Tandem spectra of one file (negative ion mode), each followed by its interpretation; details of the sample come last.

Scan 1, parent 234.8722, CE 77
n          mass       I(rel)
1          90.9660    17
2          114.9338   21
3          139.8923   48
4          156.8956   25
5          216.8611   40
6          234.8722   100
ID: Likely inorganic or metal-containing ion. Estimated probability 0.80. It comes off at 929 s.

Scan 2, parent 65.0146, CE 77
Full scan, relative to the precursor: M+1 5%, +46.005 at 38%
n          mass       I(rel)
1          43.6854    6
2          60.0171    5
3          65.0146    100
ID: Composition C3HN2-; not identified further. This scan alone may not settle the call. It comes off at 930 s.

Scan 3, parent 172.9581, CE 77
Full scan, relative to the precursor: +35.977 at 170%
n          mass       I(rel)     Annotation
1          45.2529    3
2          76.9702    21         CHO2S- (loss of CH4O3S)
3          103.1574   4
4          154.9476   100        C2H3O4S2- (loss of H2O)
ID: Best ion formula, uncertain: C2H5O5S2-. This scan alone may not settle the call. Estimated probability 0.87. It comes off at 930 s.

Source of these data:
MS platform: Thermo Orbitrap Exploris 240
Run type: pooled QC
Sample: material: Bacterial cells
Study: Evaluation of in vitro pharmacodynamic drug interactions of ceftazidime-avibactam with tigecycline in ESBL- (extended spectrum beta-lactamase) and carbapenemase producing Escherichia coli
